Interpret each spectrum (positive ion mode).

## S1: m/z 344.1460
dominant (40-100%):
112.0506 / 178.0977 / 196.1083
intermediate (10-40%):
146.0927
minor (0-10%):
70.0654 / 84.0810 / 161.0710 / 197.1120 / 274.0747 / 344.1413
Candidate ion formulas, none certain: C15H26N3O2S2+ (89% of fragment height); C14H22N3O7+ (89% of fragment height). Fragments with one fitting formula: 146.0927 C5H12N3O2+, 112.0506 C4H6N3O+, 84.0810 C5H10N+. Elutes at 0.4 min.

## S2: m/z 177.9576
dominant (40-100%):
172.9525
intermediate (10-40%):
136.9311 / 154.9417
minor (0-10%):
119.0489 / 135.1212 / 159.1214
Reads as inorganic or metal-containing ion. Confidence 0.80. Elutes at 0.4 min.

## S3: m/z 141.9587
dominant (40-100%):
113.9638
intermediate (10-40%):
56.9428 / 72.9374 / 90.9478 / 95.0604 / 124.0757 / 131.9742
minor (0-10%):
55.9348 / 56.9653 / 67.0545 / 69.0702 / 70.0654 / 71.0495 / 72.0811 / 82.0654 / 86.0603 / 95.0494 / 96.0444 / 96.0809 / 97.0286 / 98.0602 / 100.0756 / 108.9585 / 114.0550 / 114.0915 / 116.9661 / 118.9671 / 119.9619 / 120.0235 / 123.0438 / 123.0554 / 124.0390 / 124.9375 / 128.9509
Reads as iron adduct ion (FeC3H4NO2+). Confidence 0.96. Elutes at 0.4 min.

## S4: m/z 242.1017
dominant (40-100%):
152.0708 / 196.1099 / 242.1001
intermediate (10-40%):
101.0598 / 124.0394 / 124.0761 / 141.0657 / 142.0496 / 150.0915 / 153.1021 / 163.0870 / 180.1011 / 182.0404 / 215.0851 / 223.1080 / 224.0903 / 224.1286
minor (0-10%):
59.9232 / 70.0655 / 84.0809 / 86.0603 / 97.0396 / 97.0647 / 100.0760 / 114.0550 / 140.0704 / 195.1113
Precursor loses H2O to 224.0903. Fragments with one fitting formula: 152.0708 C8H10NO2+, 150.0915 C9H12NO+, 142.0496 C6H8NO3+, 140.0704 C7H10NO2+, 124.0761 C7H10NO+, 124.0394 C6H6NO2+, 114.0550 C5H8NO2+, 101.0598 C5H9O2+, 100.0760 C5H10NO+, 97.0647 C6H9O+, 97.0396 C4H5N2O+, 86.0603 C4H8NO+, 84.0809 C5H10N+, 70.0655 C4H8N+. Elutes at 0.4 min.

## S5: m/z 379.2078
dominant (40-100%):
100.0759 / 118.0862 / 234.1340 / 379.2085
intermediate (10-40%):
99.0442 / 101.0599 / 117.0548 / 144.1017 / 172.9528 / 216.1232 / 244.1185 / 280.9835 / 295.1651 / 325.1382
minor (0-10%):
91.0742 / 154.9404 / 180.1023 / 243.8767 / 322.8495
C16H31N2O8+; most likely C16H30N2O8 as [M+H]+. No structure assigned. Confidence 0.84. Elutes at 0.5 min.
Annotated peaks: m/z 99.0442 C5H7O2+ | m/z 100.0759 C5H10NO+ | m/z 101.0599 C5H9O2+ | m/z 117.0548 C5H9O3+ | m/z 118.0862 C5H12NO2+ | m/z 144.1017 C7H14NO2+ | m/z 180.1023 C10H14NO2+ | m/z 216.1232 C10H18NO4+ | m/z 234.1340 C10H20NO5+ | m/z 244.1185 C11H18NO5+ | m/z 295.1651 C15H23N2O4+ (CH8O4 lost) | m/z 379.2085 C16H31N2O8+ (precursor)

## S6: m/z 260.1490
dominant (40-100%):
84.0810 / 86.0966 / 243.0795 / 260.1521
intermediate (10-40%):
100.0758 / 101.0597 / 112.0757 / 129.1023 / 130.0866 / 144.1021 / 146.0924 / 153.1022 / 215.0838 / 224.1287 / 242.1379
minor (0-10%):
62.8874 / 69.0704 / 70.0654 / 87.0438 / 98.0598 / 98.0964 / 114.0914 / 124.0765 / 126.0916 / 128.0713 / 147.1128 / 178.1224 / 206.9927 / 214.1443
Precursor loses H2O to 242.1379, 2 H2O to 224.1287. Fragments with one fitting formula: 153.1022 C8H13N2O+, 144.1021 C7H14NO2+, 130.0866 C6H12NO2+, 129.1023 C6H13N2O+, 126.0916 C7H12NO+, 114.0914 C6H12NO+, 112.0757 C6H10NO+, 101.0597 C5H9O2+, 100.0758 C5H10NO+, 98.0964 C6H12N+, 98.0598 C5H8NO+, 87.0438 C4H7O2+, 86.0966 C5H12N+, 84.0810 C5H10N+, 70.0654 C4H8N+, 69.0704 C5H9+. Elutes at 0.5 min.

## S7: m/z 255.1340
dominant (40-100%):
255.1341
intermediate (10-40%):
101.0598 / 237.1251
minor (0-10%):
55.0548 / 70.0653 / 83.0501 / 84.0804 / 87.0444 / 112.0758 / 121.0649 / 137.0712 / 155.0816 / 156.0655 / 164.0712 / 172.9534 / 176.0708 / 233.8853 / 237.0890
Tentative composition C12H19N2O4+. Confidence 0.55. Elutes at 0.5 min.
Annotated peaks: m/z 55.0548 C4H7+ | m/z 70.0653 C4H8N+ | m/z 83.0501 C5H7O+ | m/z 84.0804 C5H10N+ | m/z 87.0444 C4H7O2+ | m/z 101.0598 C5H9O2+ | m/z 112.0758 C6H10NO+ | m/z 121.0649 C8H9O+ | m/z 137.0712 C7H9N2O+ | m/z 155.0816 C7H11N2O2+ | m/z 156.0655 C7H10NO3+ (C5H9NO lost) | m/z 164.0712 C9H10NO2+ (C3H9NO2 lost) | m/z 176.0708 C10H10NO2+ (C2H9NO2 lost) | m/z 255.1341 C12H19N2O4+ (precursor)

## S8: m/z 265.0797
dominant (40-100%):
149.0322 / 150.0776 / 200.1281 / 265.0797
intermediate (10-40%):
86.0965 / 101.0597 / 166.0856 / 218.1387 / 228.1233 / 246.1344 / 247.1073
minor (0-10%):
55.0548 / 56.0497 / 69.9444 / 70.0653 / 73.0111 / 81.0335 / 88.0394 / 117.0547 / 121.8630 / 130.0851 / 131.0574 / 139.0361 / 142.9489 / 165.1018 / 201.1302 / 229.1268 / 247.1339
Composition C10H14N2NaO5+; not identified further. Elutes at 0.5 min.

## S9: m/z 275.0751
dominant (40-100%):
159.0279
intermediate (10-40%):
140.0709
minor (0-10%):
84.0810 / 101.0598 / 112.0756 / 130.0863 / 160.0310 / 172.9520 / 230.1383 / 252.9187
[M+Na]+ of C10H12N4O4; a weak lead is Deoxyinosine, O=c1[nH]cnc2c1ncn2C1CC(O)C(CO)O1 or something close to it. Likely class: Purine nucleosides. Confidence 0.62. Elutes at 0.5 min.
Ranked candidates for C10H12N4O4 [M+Na]+: 0.48 Deoxyinosine, O=c1[nH]cnc2c1ncn2C1CC(O)C(CO)O1 | 0.52 something else
Annotated peaks: m/z 101.0598 C5H9O2+ | m/z 112.0756 C6H10NO+ | m/z 140.0709 C7H10NO2+ | m/z 159.0279 C5H4N4NaO+

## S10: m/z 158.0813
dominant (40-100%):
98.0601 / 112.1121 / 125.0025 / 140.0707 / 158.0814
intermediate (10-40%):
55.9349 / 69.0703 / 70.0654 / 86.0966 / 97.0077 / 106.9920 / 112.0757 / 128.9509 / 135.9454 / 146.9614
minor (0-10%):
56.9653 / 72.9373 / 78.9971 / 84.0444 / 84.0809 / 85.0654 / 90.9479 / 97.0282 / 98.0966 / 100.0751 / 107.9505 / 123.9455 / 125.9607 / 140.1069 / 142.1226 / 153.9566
C7H12NO3+; most likely C7H11NO3 as [M+H]+. No structure assigned. Elutes at 0.5 min.

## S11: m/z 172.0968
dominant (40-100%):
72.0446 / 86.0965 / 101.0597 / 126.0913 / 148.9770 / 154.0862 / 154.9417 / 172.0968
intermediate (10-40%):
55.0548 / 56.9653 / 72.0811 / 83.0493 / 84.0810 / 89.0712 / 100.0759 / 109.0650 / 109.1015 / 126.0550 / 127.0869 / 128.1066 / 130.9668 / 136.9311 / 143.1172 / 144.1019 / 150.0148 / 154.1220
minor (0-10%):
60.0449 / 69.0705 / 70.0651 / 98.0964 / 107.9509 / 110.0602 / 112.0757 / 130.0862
C8H14NO3+; most likely C8H13NO3 as [M+H]+. No structure assigned. Confidence 0.83. Elutes at 0.5 min.
Annotated peaks: m/z 55.0548 C4H7+ | m/z 60.0449 C2H6NO+ | m/z 69.0705 C5H9+ | m/z 70.0651 C4H8N+ | m/z 72.0446 C3H6NO+ | m/z 72.0811 C4H10N+ | m/z 83.0493 C5H7O+ (C3H7NO2 lost) | m/z 84.0810 C5H10N+ (C3H4O3 lost) | m/z 86.0965 C5H12N+ (C3H2O3 lost) | m/z 98.0964 C6H12N+ (C2H2O3 lost) | m/z 100.0759 C5H10NO+ (C3H4O2 lost) | m/z 101.0597 C5H9O2+ (C3H5NO lost) | m/z 109.0650 C7H9O+ (CH5NO2 lost) | m/z 110.0602 C6H8NO+ (C2H6O2 lost) | m/z 112.0757 C6H10NO+ (C2H4O2 lost) | m/z 126.0550 C6H8NO2+ (C2H6O lost) | m/z 126.0913 C7H12NO+ (CH2O2 lost) | m/z 128.1066 C7H14NO+ (CO2 lost) | m/z 130.0862 C6H12NO2+ (C2H2O lost) | m/z 144.1019 C7H14NO2+ (CO lost) | m/z 154.0862 C8H12NO2+ (H2O lost) | m/z 172.0968 C8H14NO3+ (precursor)

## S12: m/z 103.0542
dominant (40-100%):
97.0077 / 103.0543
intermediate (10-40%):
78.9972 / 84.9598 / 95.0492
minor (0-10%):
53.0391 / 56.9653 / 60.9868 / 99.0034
Composition C8H7+; not identified further. Possibly formed in the source. Much of the strong signal is not assigned to this ion. Elutes at 0.5 min.

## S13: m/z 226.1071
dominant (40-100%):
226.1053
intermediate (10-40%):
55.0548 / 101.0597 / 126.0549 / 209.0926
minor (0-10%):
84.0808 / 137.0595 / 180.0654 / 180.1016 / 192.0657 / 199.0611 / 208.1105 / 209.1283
Precursor loses CH2O2 to 180.1016, C2H6O to 180.0654. Fragments with one fitting formula: 126.0549 C6H8NO2+, 101.0597 C5H9O2+, 84.0808 C5H10N+. Elutes at 0.5 min.

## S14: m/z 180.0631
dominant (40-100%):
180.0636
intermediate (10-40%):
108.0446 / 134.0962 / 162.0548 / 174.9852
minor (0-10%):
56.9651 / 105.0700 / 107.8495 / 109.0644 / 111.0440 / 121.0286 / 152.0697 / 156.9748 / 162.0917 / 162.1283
Composition C7H11NNaO3+; not identified further. This ion alone may not settle the call. Elutes at 0.5 min.

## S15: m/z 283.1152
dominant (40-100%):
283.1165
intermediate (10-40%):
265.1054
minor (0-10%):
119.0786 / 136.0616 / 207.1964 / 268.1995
Tentative composition C12H20NaO6+. Elutes at 0.5 min.

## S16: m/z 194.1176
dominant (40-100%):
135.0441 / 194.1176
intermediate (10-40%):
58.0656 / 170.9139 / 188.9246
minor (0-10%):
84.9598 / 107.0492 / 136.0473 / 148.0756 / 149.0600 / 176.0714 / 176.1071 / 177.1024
[M]+ of C11H16NO2; best candidate, uncertain: (4-carboxyphenyl)methyl-trimethylazanium, C[N+](C)(C)Cc1ccc(C(=O)O)cc1. Confidence 0.67. Elutes at 0.6 min.
Ranked candidates for C11H16NO2 [M]+: 0.67 (4-carboxyphenyl)methyl-trimethylazanium, C[N+](C)(C)Cc1ccc(C(=O)O)cc1 | 0.03 (3-carboxyphenyl)methyl-trimethylazanium, C[N+](C)(C)Cc1cccc(C(=O)O)c1 | 0.30 something else
Annotated peaks: m/z 58.0656 C3H8N+ | m/z 107.0492 C7H7O+ (C4H9NO lost) | m/z 135.0441 C8H7O2+ (C3H9N lost) | m/z 148.0756 C9H10NO+ (C2H6O lost) | m/z 176.1071 C11H14NO+ (H2O lost) | m/z 194.1176 C11H16NO2+ (precursor)

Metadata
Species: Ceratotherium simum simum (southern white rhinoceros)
Instrument: Q Exactive
This injection: health: healthy; latitude and longitude as deposited: 32.88 N, 117.23 W; material: feces; method: C18 reverse phase, positive ESI, Q Exactive; setting: zoo; sex: female; extract: methanol-water (1:1)
Data set: SD Zoo - Rhino fecal samples 2019
